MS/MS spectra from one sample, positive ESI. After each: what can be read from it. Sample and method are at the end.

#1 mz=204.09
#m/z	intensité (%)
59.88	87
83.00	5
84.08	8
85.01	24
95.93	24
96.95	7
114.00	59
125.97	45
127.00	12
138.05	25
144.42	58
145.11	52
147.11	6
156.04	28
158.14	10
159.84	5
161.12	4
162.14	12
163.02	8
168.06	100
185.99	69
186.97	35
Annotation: The ion is C8H14NO5+. This scan alone may not settle the call. The spectrum may be mixed. Elutes at 16.7 min. Energy setting: 35.

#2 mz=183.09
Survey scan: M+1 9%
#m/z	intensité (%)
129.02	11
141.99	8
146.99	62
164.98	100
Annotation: The ion is C6H15O6+. This scan alone may not settle the call. Elutes at 16.3 min. Energy setting: 35.

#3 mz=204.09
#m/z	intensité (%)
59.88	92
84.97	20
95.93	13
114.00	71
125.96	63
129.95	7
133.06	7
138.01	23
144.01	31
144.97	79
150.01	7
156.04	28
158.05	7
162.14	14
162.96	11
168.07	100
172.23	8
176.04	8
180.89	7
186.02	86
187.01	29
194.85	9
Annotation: Best ion formula, uncertain: C8H14NO5+. This ion alone may not settle the call. Elutes at 16.1 min. Energy setting: 35.

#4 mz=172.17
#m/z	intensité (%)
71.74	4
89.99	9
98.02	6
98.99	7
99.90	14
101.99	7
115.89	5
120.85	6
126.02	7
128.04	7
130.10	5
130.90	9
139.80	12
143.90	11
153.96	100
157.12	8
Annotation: Best ion formula, uncertain: C10H22NO+. This scan alone may not settle the call. Elutes at 16.9 min. Energy setting: 35.

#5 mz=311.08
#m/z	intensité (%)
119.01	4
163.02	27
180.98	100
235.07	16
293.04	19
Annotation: Best ion formula, uncertain: C12H15N4O4S+. The call may need more than this one scan. Elutes at 16.4 min. Energy setting: 35.

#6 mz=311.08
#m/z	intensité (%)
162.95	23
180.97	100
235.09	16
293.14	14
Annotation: Best ion formula, uncertain: C12H15N4O4S+. The call may need more than this one scan. Elutes at 17.6 min. Energy setting: 35.

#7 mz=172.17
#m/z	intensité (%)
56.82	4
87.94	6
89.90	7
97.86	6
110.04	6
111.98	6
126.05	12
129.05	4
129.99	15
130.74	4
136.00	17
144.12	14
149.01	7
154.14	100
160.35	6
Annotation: Best ion formula, uncertain: C10H22NO+. This scan alone may not settle the call. The spectrum may be mixed. Elutes at 16.3 min. Energy setting: 35.

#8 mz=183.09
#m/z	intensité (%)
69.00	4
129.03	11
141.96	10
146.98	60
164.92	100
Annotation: Best ion formula, uncertain: C6H15O6+. The call may need more than this one scan. The spectrum may be mixed. Elutes at 17.4 min. Energy setting: 35.

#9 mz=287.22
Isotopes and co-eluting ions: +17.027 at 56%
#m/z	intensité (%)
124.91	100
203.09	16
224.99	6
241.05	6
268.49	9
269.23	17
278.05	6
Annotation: Best ion formula, uncertain: C16H31O4+. The call may need more than this one scan. Elutes at 17.5 min. Energy setting: 35.

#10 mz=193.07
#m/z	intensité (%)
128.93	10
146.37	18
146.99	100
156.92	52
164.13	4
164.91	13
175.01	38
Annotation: Best ion formula, uncertain: C7H13O6+. The call may need more than this one scan. Elutes at 17.3 min. Energy setting: 35.

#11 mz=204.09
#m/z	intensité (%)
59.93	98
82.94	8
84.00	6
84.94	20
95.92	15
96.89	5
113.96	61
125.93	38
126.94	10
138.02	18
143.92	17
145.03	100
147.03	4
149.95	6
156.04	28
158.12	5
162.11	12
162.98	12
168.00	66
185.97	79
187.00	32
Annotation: The ion is C8H14NO5+. This scan alone may not settle the call. The spectrum may be mixed. Elutes at 17.3 min. Energy setting: 35.

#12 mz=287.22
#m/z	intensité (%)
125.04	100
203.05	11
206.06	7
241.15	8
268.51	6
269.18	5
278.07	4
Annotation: Best ion formula, uncertain: C16H31O4+. The call may need more than this one scan. The spectrum may be mixed. Elutes at 16.4 min. Energy setting: 35.

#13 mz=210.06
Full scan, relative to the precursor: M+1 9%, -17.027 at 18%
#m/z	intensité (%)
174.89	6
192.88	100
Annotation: The ion is C6H12NO7+. This scan alone may not settle the call. Elutes at 16.3 min. Energy setting: 35.

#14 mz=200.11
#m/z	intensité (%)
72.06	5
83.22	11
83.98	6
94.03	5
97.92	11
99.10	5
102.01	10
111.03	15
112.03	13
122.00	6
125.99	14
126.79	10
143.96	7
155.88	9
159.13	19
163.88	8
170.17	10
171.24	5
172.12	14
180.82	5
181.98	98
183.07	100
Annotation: Best ion formula, uncertain: C6H18NO6+. This ion alone may not settle the call. The spectrum may be mixed. Elutes at 17.2 min. Energy setting: 35.

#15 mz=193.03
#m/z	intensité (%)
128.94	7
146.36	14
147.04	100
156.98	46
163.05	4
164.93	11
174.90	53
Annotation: Best ion formula, uncertain: C6H9O7+. This ion alone may not settle the call. The spectrum may be mixed. Elutes at 16.2 min. Energy setting: 35.

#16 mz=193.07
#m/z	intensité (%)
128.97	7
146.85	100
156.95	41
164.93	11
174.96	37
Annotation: Best ion formula, uncertain: C7H13O6+. The call may need more than this one scan. The spectrum may be mixed. Elutes at 16.7 min. Energy setting: 35.

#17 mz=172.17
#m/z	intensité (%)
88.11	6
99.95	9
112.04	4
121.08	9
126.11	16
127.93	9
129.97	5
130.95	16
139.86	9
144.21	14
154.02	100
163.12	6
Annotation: Best ion formula, uncertain: C10H22NO+. This scan alone may not settle the call. The spectrum may be mixed. Elutes at 17.4 min. Energy setting: 35.

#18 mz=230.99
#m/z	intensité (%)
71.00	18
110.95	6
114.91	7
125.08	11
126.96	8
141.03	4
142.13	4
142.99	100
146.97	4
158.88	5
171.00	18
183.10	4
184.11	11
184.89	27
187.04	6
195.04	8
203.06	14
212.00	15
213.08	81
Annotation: Best ion formula, uncertain: C6H8KO7+. This ion alone may not settle the call. Elutes at 17.4 min. Energy setting: 35.

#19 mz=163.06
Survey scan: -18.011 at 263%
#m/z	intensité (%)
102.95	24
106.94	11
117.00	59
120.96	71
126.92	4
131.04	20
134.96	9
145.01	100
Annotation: The ion is C6H11O5+. This ion alone may not settle the call. Elutes at 17.7 min. Energy setting: 35.

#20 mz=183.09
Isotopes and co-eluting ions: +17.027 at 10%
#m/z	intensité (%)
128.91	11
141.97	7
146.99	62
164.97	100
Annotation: Best ion formula, uncertain: C6H15O6+. This scan alone may not settle the call. Elutes at 16.8 min. Energy setting: 35.

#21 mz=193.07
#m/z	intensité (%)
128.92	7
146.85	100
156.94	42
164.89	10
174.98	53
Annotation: Best ion formula, uncertain: C7H13O6+. This scan alone may not settle the call. The spectrum may be mixed. Elutes at 16.1 min. Energy setting: 35.

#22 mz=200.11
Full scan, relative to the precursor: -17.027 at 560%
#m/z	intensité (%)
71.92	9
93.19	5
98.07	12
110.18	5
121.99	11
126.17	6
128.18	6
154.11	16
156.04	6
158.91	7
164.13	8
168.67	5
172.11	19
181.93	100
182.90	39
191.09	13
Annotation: Best ion formula, uncertain: C6H18NO6+. This ion alone may not settle the call. Elutes at 16.5 min. Energy setting: 35.

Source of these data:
Listed for the study as a whole: Petroselinum crispum, blank sample
Mass spectrometer: LTQ-FT (Thermo Fisher Scientific)
Sample: organism: Petroselinum crispum; tissue: shoot; cultivar: Paramount; treatment: greenhouse grown, 15N labeled
Study: LC-MS analysis of parsley
Accession: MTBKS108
